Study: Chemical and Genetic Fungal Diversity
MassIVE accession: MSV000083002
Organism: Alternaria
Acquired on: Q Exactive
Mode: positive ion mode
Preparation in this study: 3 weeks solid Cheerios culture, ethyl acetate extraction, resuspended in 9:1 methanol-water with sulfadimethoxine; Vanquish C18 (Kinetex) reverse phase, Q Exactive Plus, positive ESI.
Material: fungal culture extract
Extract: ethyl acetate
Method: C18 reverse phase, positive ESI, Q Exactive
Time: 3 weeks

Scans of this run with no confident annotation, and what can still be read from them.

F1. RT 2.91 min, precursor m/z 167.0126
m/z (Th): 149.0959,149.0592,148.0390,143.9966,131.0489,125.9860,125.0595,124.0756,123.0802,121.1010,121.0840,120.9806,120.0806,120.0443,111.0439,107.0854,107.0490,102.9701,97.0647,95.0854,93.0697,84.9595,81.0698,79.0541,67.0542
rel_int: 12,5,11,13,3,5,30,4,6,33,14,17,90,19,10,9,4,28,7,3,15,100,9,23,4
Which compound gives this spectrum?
Probably not a sample metabolite as such: calcium adduct ion, CaC5H7N2O2+. This scan alone may not settle the call.

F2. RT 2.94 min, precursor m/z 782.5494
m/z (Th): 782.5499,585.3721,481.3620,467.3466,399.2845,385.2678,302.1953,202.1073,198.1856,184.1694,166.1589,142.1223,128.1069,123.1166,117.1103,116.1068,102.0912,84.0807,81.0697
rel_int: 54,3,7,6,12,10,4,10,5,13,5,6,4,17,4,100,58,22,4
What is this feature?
Low-mass fragments fit 142.1223 C8H16NO+, 123.1166 C9H15+, 116.1068 C6H14NO+, 102.0912 C5H12NO+, 84.0807 C5H10N+. Possible markers: 84.0807 (lysine or pipecolate immonium).

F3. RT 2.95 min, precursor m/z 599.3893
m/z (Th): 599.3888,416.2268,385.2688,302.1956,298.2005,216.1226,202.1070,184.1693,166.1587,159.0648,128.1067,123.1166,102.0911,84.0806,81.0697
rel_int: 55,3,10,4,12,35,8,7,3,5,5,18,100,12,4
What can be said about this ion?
Ranked ion formulas (unconfirmed): C31H55N2O9+ (95% of fragment height). Assuming C31H55N2O9+: fragments: 385.2688 C20H37N2O5+, 302.1956 C15H28NO5+, 298.2005 C16H28NO4+, 216.1226 C10H18NO4+, 202.1070 C9H16NO4+, 184.1693 C11H22NO+, 159.0648 C7H11O4+, 128.1067 C7H14NO+, 123.1166 C9H15+, 102.0911 C5H12NO+, 84.0806 C5H10N+, 81.0697 C6H9+.

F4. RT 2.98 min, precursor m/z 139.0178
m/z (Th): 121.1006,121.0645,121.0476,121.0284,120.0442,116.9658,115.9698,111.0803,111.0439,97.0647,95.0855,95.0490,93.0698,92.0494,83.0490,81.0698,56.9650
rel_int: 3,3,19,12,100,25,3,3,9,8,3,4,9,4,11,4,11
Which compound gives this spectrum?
No annotation.

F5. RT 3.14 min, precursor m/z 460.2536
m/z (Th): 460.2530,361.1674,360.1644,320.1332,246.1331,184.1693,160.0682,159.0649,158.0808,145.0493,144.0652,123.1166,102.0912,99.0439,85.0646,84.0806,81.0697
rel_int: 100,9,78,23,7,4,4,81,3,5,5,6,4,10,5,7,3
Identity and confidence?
Likely formula C22H37NO9 ([M+H]+, ion C22H38NO9+).
Candidates for C22H37NO9 [M+H]+, with the chance of each: COC(=O)CCC(=O)OCCOC(=O)CCC(=O)OCCN1C(C)(C)CC(O)CC1(C)C (in silico) 0.18 | other 0.82
Peak formulas, by exact mass: 460.2530 C22H38NO9+ (precursor) | 360.1644 C16H26NO8+ (C6H12O lost) | 320.1332 C13H22NO8+ (C9H16O lost) | 246.1331 C11H20NO5+ | 184.1693 C11H22NO+ | 159.0649 C7H11O4+ | 145.0493 C6H9O4+ | 144.0652 C6H10NO3+ | 123.1166 C9H15+ | 102.0912 C5H12NO+ | 99.0439 C5H7O2+ | 85.0646 C5H9O+ | 84.0806 C5H10N+

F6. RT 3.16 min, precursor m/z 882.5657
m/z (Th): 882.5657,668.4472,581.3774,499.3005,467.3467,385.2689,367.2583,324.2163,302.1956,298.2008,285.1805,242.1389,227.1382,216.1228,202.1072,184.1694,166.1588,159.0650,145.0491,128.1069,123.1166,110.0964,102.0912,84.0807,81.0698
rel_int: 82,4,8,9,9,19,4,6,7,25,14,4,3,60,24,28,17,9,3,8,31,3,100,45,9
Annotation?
Low-mass fragments fit 166.1588 C11H20N+, 159.0650 C7H11O4+, 128.1069 C7H14NO+, 123.1166 C9H15+, 102.0912 C5H12NO+, 84.0807 C5H10N+, 81.0698 C6H9+. Possible markers: 84.0807 (lysine or pipecolate immonium).

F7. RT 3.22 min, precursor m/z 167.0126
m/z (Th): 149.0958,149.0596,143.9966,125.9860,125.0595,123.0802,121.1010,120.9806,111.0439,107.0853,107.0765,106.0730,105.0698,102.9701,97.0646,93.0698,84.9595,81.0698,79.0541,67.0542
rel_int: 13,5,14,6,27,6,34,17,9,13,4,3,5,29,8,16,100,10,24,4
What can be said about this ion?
Reads as inorganic or metal-containing ion. This scan alone may not settle the call.

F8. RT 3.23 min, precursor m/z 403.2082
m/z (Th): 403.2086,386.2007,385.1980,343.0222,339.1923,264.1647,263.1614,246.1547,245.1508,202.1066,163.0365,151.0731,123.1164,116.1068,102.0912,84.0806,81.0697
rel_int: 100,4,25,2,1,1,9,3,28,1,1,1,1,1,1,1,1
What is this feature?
Likely formula C21H32O6 ([M+Na]+, ion C21H32NaO6+).
Peak formulas, by exact mass: 403.2086 C21H32NaO6+ (precursor) | 385.1980 C21H30NaO5+ (H2O lost) | 263.1614 C14H24NaO3+ (C7H8O3 lost) | 245.1508 C14H22NaO2+ (C7H10O4 lost) | 123.1164 C9H15+

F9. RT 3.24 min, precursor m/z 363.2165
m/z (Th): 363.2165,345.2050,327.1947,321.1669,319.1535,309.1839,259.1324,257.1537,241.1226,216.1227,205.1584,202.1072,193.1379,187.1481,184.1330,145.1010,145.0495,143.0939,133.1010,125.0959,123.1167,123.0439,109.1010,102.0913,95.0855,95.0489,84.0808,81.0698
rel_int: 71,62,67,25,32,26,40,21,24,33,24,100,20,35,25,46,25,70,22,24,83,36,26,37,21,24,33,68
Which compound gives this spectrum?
Mass differences fit H2O to 345.2050, 2 H2O to 327.1947, 3 H2O to 309.1839. Low-mass fragments fit 145.1010 C11H13+, 145.0495 C6H9O4+, 133.1010 C10H13+, 125.0959 C8H13O+, 123.1167 C9H15+, 123.0439 C7H7O2+, 109.1010 C8H13+, 102.0913 C5H12NO+, 95.0855 C7H11+, 95.0489 C6H7O+, 84.0808 C5H10N+, 81.0698 C6H9+. Possible markers: 84.0808 (lysine or pipecolate immonium).

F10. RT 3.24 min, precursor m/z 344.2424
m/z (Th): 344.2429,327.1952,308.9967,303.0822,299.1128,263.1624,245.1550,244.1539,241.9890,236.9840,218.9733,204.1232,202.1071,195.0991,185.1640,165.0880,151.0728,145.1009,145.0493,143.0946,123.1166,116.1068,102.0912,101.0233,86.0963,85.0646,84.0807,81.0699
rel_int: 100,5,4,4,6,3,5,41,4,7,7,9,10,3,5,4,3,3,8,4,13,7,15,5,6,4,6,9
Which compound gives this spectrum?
Likely formula C18H33NO5 ([M+H]+, ion C18H34NO5+).
Peak formulas, by exact mass: 344.2429 C18H34NO5+ (precursor) | 244.1539 C12H22NO4+ (C6H12O lost) | 204.1232 C9H18NO4+ (C9H16O lost) | 202.1071 C9H16NO4+ (C9H18O lost) | 145.1009 C11H13+ (C7H21NO5 lost) | 145.0493 C6H9O4+ (C12H25NO lost) | 123.1166 C9H15+ | 116.1068 C6H14NO+ | 102.0912 C5H12NO+ | 101.0233 C4H5O3+ | 86.0963 C5H12N+ | 85.0646 C5H9O+ | 84.0807 C5H10N+ | 81.0699 C6H9+

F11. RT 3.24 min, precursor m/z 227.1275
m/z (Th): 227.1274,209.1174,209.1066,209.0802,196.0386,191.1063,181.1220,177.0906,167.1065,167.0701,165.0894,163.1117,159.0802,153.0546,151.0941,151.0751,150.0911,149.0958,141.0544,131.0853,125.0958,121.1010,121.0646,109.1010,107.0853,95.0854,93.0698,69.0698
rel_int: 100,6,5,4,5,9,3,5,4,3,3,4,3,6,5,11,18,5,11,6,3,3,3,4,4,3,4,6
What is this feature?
Likely formula C12H18O4 ([M+H]+, ion C12H19O4+).
Peak formulas, by exact mass: 227.1274 C12H19O4+ (precursor) | 209.1174 C12H17O3+ (H2O lost) | 191.1063 C12H15O2+ (2 H2O lost) | 181.1220 C11H17O2+ (CH2O2 lost) | 177.0906 C11H13O2+ (CH6O2 lost) | 167.1065 C10H15O2+ (C2H4O2 lost) | 167.0701 C9H11O3+ (C3H8O lost) | 163.1117 C11H15O+ (CH2O2 + H2O lost) | 159.0802 C11H11O+ (CH8O3 lost) | 153.0546 C8H9O3+ (C4H10O lost) | 151.0751 C9H11O2+ (C3H8O2 lost) | 149.0958 C10H13O+ (C2H6O3 lost) | 141.0544 C7H9O3+ (C5H10O lost) | 131.0853 C10H11+ (C2H8O4 lost) | 125.0958 C8H13O+ (C4H6O3 lost) | 121.0646 C8H9O+ (C4H10O3 lost) | 109.1010 C8H13+ (C4H6O4 lost) | 107.0853 C8H11+ (C4H8O4 lost) | 95.0854 C7H11+ (C5H8O4 lost) | 93.0698 C7H9+ (C5H10O4 lost) | 69.0698 C5H9+ (C7H10O4 lost)

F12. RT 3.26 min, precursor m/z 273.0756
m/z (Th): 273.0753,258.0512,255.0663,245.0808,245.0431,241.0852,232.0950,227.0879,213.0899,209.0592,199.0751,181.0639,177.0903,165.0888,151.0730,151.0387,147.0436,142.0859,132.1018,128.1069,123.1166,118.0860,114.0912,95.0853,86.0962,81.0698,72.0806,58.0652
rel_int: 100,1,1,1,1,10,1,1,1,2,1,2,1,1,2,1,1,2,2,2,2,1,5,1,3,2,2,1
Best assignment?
Mass differences fit H2O to 255.0663, CO to 245.0808, CH2O2 + H2O to 209.0592. Low-mass fragments fit 142.0859 C7H12NO2+, 132.1018 C6H14NO2+, 128.1069 C7H14NO+, 118.0860 C5H12NO2+, 114.0912 C6H12NO+, 86.0962 C5H12N+, 72.0806 C4H10N+, 58.0652 C3H8N+. Possible markers: 86.0962 (leucine or isoleucine immonium).

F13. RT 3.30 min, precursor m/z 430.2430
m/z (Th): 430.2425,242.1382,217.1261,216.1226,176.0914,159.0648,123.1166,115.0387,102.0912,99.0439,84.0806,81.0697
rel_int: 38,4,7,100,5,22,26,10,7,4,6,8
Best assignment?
Likely COC(=O)CCC(=O)OCCN1C(C)(C)CC(OC(=O)CCC(=O)OC)CC1(C)C (C21H35NO8, [M+H]+). Class: Carboxylic acids and derivatives.
Candidates for C21H35NO8 [M+H]+, with the chance of each: COC(=O)CCC(=O)OCCN1C(C)(C)CC(OC(=O)CCC(=O)OC)CC1(C)C 0.78 | other 0.22
Peak formulas, by exact mass: 430.2425 C21H36NO8+ (precursor) | 242.1382 C12H20NO4+ (C9H16O4 lost) | 216.1226 C10H18NO4+ | 176.0914 C7H14NO4+ | 159.0648 C7H11O4+ (*CCOC(=O)CCC(=O)OC) | 123.1166 C9H15+ | 115.0387 C5H7O3+ (*C(=O)CCC(=O)OC) | 102.0912 C5H12NO+ | 84.0806 C5H10N+ tetrahydropyridinium (piperidine type) | 81.0697 C6H9+

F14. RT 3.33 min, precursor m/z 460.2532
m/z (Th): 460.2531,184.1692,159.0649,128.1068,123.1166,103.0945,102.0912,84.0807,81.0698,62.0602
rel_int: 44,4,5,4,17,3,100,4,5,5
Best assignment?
Best ion formula, uncertain: C22H38NO9+. This scan alone may not settle the call.
Peak formulas, by exact mass: 460.2531 C22H38NO9+ (precursor) | 159.0649 C7H11O4+ | 128.1068 C7H14NO+ | 123.1166 C9H15+ | 102.0912 C5H12NO+ | 84.0807 C5H10N+ | 81.0698 C6H9+ | 62.0602 C2H8NO+

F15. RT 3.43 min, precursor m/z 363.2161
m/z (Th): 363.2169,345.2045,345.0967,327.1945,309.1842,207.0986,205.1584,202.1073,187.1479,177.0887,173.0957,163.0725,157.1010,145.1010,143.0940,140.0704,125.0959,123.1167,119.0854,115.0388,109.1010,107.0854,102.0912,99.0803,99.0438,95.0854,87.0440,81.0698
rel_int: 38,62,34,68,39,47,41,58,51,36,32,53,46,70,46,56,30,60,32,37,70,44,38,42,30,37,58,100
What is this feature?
Mass differences fit H2O to 345.2045, 2 H2O to 327.1945, 3 H2O to 309.1842. Low-mass fragments fit 157.1010 C12H13+, 145.1010 C11H13+, 140.0704 C7H10NO2+, 125.0959 C8H13O+, 123.1167 C9H15+, 119.0854 C9H11+, 115.0388 C5H7O3+, 109.1010 C8H13+, 107.0854 C8H11+, 102.0912 C5H12NO+, 99.0803 C6H11O+, 99.0438 C5H7O2+, 95.0854 C7H11+, 87.0440 C4H7O2+, 81.0698 C6H9+.

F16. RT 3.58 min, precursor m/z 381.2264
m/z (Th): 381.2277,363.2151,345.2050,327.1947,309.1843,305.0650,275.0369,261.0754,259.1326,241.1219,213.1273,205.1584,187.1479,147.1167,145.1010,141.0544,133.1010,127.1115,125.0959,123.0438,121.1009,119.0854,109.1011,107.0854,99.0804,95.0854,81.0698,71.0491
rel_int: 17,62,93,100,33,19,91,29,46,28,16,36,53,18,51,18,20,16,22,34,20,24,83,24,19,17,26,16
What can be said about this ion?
Likely formula C21H32O6 ([M+H]+, ion C21H33O6+). Class: Prenol lipids.
Peak formulas, by exact mass: 381.2277 C21H33O6+ (precursor) | 363.2151 C21H31O5+ (H2O lost) | 345.2050 C21H29O4+ (2 H2O lost) | 327.1947 C21H27O3+ (3 H2O lost) | 309.1843 C21H25O2+ (H8O4 lost) | 205.1584 C14H21O+ (C7H12O5 lost) | 187.1479 C14H19+ (C7H14O6 lost) | 147.1167 C11H15+ | 145.1010 C11H13+ | 141.0544 C7H9O3+ | 133.1010 C10H13+ | 127.1115 C8H15O+ | 125.0959 C8H13O+ | 123.0438 C7H7O2+ | 119.0854 C9H11+ | 109.1011 C8H13+ | 107.0854 C8H11+ | 99.0804 C6H11O+ | 95.0854 C7H11+ | 81.0698 C6H9+ | 71.0491 C4H7O+

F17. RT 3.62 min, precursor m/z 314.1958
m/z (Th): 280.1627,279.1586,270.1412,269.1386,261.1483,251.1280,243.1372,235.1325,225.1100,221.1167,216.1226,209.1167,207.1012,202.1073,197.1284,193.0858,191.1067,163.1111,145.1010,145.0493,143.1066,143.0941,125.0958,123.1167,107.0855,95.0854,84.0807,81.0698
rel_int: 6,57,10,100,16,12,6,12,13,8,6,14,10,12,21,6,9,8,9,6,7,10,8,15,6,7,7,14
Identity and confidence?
Ion formula C16H28NO5+; adduct and structure open. This scan alone may not settle the call.
Peak formulas, by exact mass: 279.1586 C16H23O4+ (H2O + NH3 lost) | 269.1386 C14H21O5+ (C2H7N lost) | 261.1483 C16H21O3+ (2 H2O + NH3 lost) | 251.1280 C14H19O4+ (C2H9NO lost) | 243.1372 C16H19O2+ (H9NO3 lost) | 235.1325 C14H19O3+ (C2H9NO2 lost) | 221.1167 C13H17O3+ (C3H11NO2 lost) | 216.1226 C10H18NO4+ (C6H10O lost) | 209.1167 C12H17O3+ (C4H11NO2 lost) | 202.1073 C9H16NO4+ (C7H12O lost) | 163.1111 C11H15O+ (C5H13NO4 lost) | 145.1010 C11H13+ (C5H15NO5 lost) | 145.0493 C6H9O4+ (C10H19NO lost) | 143.1066 C8H15O2+ (C8H13NO3 lost) | 125.0958 C8H13O+ (C8H15NO4 lost) | 123.1167 C9H15+ (C7H13NO5 lost) | 107.0855 C8H11+ | 95.0854 C7H11+ | 81.0698 C6H9+

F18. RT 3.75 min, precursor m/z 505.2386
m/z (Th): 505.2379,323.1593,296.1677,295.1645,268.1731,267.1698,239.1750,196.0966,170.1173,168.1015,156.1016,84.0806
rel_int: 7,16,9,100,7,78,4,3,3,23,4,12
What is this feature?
Low-mass fragments fit 84.0806 C5H10N+. Ranked ion formulas (unconfirmed): C23H41N2O6S2+ (98% of fragment height).

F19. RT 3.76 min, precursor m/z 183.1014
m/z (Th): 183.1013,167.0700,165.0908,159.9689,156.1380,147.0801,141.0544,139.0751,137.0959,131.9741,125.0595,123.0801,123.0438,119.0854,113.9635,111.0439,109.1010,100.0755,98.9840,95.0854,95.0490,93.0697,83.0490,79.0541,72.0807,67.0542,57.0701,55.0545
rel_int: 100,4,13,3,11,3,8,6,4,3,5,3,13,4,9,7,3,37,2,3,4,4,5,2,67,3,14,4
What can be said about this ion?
Ion formula C10H15O3+; adduct and structure open.
